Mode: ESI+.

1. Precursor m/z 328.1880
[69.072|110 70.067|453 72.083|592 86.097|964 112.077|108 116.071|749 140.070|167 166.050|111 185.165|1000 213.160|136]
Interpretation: By mass alone: 116.071 C5H10NO2+, 112.077 C6H10NO+, 86.097 C5H12N+. Often a marker: 86.097 (leucine or isoleucine immonium); isomers are possible. Observed at 266 s.

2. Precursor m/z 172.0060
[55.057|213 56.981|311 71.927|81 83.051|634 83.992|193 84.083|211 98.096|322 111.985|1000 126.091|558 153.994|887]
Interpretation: Tentatively 2-acetyl-1,3-thiazole-4-carboxylic acid, CC(=O)c1nc(C(=O)O)cs1 or a related isomer (C6H5NO3S, [M+H]+). Much of the strong signal is not assigned to this ion. Observed at 253 s.

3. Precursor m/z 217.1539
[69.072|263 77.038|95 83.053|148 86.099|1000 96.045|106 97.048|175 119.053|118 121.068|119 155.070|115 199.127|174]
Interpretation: Ion formula probably C10H21N2O3+. Much of the strong signal is not assigned to this ion. Observed at 260 s.

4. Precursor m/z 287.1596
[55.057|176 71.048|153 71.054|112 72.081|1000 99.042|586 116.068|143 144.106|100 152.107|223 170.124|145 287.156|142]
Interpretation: Ion formula probably C13H23N2O5+. The call may need more than this one scan. Observed at 271 s.

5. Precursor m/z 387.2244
[70.067|121 86.098|199 87.056|42[C3H7N2O+] 116.070|308[C5H10NO2+] 173.127|1000 187.111|393[C11H13N3+•] 197.140|74[C9H17N4O+] 201.124|545[C9H17N2O3+] 215.147|108 272.161|249[C12H22N3O4+]]
Interpretation: C17H31N4O6+; most likely C17H30N4O6 as [M+H]+. No structure assigned. Class: Polypeptides. Confidence 0.97. Observed at 257 s.
Structure candidates for C17H30N4O6 [M+H]+, most likely first: CC(C)CC(NC(=O)C(N)CO)C(=O)NC(C)C(=O)N1CCCC1C(=O)O (in silico): 0.07; CCC(C)C(NC(=O)C(N)CO)C(=O)NC(C)C(=O)N1CCCC1C(=O)O (in silico): 0.05; something else: 0.88

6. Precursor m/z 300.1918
[70.067|1000 86.097|876[C5H12N+] 116.070|735[C5H10NO2+] 141.100|267 157.133|707[C8H17N2O+] 169.096|103[C8H13N2O2+] 185.127|122 203.134|102 210.104|156 300.192|168[C14H26N3O4+ precursor]]
Interpretation: C14H26N3O4+; most likely C14H25N3O4 as [M+H]+. No structure assigned. Class: Carboxylic acids and derivatives. This scan alone may not settle the call. Confidence 0.93. Observed at 252 s.
Structure candidates for C14H25N3O4 [M+H]+, most likely first: Ala-Ile-Pro, CCC(C)C(NC(=O)C(C)N)C(=O)N1CCCC1C(=O)O: 0.10; Ala-Leu-Pro, CC(C)CC(NC(=O)C(C)N)C(=O)N1CCCC1C(=O)O: 0.08; something else: 0.82

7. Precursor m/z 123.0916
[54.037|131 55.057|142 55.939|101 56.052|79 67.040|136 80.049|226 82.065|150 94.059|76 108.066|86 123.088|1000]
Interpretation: By mass alone: 82.065 C5H8N+. Observed at 264 s.

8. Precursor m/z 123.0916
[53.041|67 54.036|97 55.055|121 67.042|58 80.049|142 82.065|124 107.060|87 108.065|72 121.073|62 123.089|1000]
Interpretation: By mass alone: 82.065 C5H8N+, 80.049 C5H6N+, 55.055 C4H7+. Ranked ion formulas (unconfirmed): C7H11N2+ (46% of fragment height). Observed at 257 s.

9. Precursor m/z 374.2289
[84.046|54 86.097|1000[C5H12N+] 128.071|75[C6H10NO2+] 130.048|57 148.061|198[C5H10NO4+] 199.180|892[C11H23N2O+] 227.175|422[C12H23N2O2+] 261.145|399[C11H21N2O5+]]
Interpretation: Tentatively Ile-Ile-Glu, CCC(C)C(N)C(=O)NC(C(=O)NC(CCC(=O)O)C(=O)O)C(C)CC or a related isomer (C17H31N3O6, [M+H]+). Confidence 0.51. Observed at 257 s.
Structure candidates for C17H31N3O6 [M+H]+, most likely first: Ile-Ile-Glu, CCC(C)C(N)C(=O)NC(C(=O)NC(CCC(=O)O)C(=O)O)C(C)CC: 0.08; Leu-Leu-Glu, CC(C)CC(N)C(=O)NC(CC(C)C)C(=O)NC(CCC(=O)O)C(=O)O: 0.08; Ile-Leu-Glu, CCC(C)C(N)C(=O)NC(CC(C)C)C(=O)NC(CCC(=O)O)C(=O)O: 0.07; Leu-Ile-Glu, CCC(C)C(NC(=O)C(N)CC(C)C)C(=O)NC(CCC(=O)O)C(=O)O: 0.05; something else: 0.72

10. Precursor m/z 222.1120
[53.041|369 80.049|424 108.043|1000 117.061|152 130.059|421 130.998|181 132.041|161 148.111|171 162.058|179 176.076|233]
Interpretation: By mass alone: 80.049 C5H6N+. Observed at 273 s.

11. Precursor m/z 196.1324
[51.943|46 53.038|94[C4H5+] 80.049|86[C5H6N+] 81.040|173 93.071|124 108.045|1000[C6H6NO+] 136.087|187 150.085|118 151.073|237 196.132|225[C11H18NO2+ precursor]]
Interpretation: Ion formula probably C11H18NO2+. Confidence 0.78. Observed at 270 s.

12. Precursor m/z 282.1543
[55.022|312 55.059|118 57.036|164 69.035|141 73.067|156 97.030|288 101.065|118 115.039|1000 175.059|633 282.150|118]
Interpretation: Unassigned. Observed at 271 s.

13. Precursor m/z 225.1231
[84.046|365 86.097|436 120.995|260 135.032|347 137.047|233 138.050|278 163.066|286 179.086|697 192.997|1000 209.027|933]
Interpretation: Ion formula probably C11H17N2O3+. Much of the strong signal is not assigned to this ion. Observed at 271 s.

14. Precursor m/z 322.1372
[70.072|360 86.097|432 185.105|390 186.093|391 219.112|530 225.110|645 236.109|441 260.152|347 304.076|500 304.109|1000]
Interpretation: By mass alone: 86.097 C5H12N+. Often a marker: 86.097 (leucine or isoleucine immonium); isomers are possible. Observed at 271 s.

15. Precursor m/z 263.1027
[70.067|156 91.055|1000[C7H7+] 103.056|188 116.072|139[C5H10NO2+] 120.081|627[C8H10N+] 130.065|360[C9H8N+] 157.076|156[C10H9N2+] 175.087|454[C10H11N2O+] 203.080|431[C11H11N2O2+] 245.092|290[C13H13N2O3+]]
Interpretation: Tentatively O=C(O)CC1NC(=O)C(Cc2ccccc2)NC1=O or a related isomer (C13H14N2O4, [M+H]+). Class: Carboxylic acids and derivatives. Confidence 0.64. Observed at 272 s.
Structure candidates for C13H14N2O4 [M+H]+, most likely first: O=C(O)CC1NC(=O)C(Cc2ccccc2)NC1=O: 0.64; 6-amino-3-benzyl-1,4-oxazocane-2,5,8-trione, NC1CC(=O)OC(=O)C(Cc2ccccc2)NC1=O: 0.06; something else: 0.30

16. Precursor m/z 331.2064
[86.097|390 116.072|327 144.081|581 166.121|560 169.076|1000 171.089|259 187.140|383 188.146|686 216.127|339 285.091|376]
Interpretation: By mass alone: 86.097 C5H12N+. Often a marker: 86.097 (leucine or isoleucine immonium); isomers are possible. Observed at 256 s.

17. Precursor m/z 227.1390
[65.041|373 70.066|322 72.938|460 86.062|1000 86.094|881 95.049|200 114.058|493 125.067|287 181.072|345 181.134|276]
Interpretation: Neutral losses: CH2O2 to 181.134. By mass alone: 70.066 C4H8N+. Often a marker: 70.066 (proline immonium); isomers are possible. Observed at 252 s.

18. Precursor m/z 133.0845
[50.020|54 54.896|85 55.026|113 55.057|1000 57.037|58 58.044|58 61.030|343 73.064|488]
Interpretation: C6H13O3+; most likely C6H12O3 as [M+H]+. No structure assigned. Much of the strong signal is not assigned to this ion. Observed at 256 s.

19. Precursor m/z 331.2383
[96.044|270[C5H6NO+] 166.122|1000[C10H16NO+] 169.074|125 188.148|52]
Interpretation: Ion formula probably C20H31N2O2+. Confidence 0.60. Observed at 252 s.

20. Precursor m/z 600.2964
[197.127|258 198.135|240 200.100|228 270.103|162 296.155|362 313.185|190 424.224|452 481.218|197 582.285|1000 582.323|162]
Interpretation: Neutral losses: H2O to 582.285. Observed at 267 s.

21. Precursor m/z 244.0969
[53.042|195 81.034|1000[C5H5O+] 244.096|218[C14H14NO3+ precursor]]
Interpretation: Ion formula probably C14H14NO3+. Confidence 0.70. Observed at 273 s.

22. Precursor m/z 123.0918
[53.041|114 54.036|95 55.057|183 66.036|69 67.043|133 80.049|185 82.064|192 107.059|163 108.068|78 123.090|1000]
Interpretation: No annotation. Observed at 259 s.

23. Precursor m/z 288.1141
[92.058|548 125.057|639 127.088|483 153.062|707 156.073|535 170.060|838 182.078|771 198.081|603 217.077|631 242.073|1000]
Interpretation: Neutral losses: C2H6O to 242.073, C5H8O4 to 156.073. By mass alone: 127.088 C6H11N2O+. Observed at 257 s.

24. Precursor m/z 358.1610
[70.067|354 84.081|251[C5H10N+] 86.097|1000[C5H12N+] 99.046|236 116.074|280 166.121|390 197.128|665[C10H17N2O2+] 215.139|466[C10H19N2O3+] 340.222|665 358.161|287[C15H24N3O7+ precursor]]
Interpretation: Ion formula probably C15H24N3O7+. The call may need more than this one scan. Confidence 0.65. Observed at 268 s.

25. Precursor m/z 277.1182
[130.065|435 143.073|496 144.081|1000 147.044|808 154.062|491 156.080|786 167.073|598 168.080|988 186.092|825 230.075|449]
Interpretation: Ranked ion formulas (unconfirmed): C14H17N2O4+ (83% of fragment height). The first would be C14H16N2O4 as [M+H]+. If C14H17N2O4+: fragments: 186.092 C12H12NO+, 168.080 C12H10N+, 156.080 C11H10N+, 147.044 C9H7O2+, 144.081 C10H10N+, 130.065 C9H8N+. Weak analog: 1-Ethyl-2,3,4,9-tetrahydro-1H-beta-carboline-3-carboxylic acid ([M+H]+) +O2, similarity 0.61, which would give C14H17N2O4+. Observed at 257 s.

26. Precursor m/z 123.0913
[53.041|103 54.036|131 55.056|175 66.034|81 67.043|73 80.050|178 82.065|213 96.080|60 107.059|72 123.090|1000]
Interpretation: Neutral losses: HCN to 96.080. By mass alone: 82.065 C5H8N+, 80.050 C5H6N+, 66.034 C4H4N+. Observed at 262 s.

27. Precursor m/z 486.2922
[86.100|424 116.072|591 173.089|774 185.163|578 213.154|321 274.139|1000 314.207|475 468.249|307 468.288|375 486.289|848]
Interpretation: Ion formula C22H40N5O7+; adduct and structure open. This scan alone may not settle the call. Observed at 268 s.

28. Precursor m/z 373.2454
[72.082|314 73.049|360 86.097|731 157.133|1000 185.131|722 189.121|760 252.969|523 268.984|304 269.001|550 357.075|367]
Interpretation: By mass alone: 86.097 C5H12N+, 72.082 C4H10N+. Often a marker: 86.097 (leucine or isoleucine immonium); isomers are possible. Observed at 256 s.

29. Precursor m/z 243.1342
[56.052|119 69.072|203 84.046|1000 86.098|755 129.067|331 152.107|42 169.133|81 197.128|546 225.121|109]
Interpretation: Ion formula probably C11H19N2O4+. This ion alone may not settle the call. Observed at 261 s.

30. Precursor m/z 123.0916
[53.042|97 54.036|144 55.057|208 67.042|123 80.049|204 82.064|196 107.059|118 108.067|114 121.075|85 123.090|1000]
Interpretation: By mass alone: 80.049 C5H6N+. Observed at 261 s.

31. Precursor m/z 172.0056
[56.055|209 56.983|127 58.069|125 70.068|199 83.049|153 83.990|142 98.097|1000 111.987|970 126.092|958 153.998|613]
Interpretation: Ion formula probably C6H6NO3S+. The call may need more than this one scan. Much of the strong signal is not assigned to this ion. Observed at 251 s.

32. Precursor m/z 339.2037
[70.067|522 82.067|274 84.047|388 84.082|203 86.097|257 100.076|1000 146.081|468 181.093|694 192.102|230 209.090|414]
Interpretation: By mass alone: 146.081 C6H12NO3+, 86.097 C5H12N+, 84.082 C5H10N+. Often a marker: 86.097 (leucine or isoleucine immonium), 84.082 (lysine or pipecolate immonium); isomers are possible. Observed at 270 s.

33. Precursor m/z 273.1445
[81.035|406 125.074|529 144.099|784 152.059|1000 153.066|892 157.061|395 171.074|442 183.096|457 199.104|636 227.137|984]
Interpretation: Ion formula probably C12H21N2O5+. This scan alone may not settle the call. Observed at 260 s.

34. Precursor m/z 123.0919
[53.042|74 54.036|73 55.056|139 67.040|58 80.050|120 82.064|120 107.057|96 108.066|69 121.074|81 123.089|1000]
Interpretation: By mass alone: 80.050 C5H6N+. Observed at 263 s.

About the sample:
Source given for the study: vinegar
MS platform: Agilent 5977B,  TripleTOF5600
Run details: material: commercial vinegar
Title: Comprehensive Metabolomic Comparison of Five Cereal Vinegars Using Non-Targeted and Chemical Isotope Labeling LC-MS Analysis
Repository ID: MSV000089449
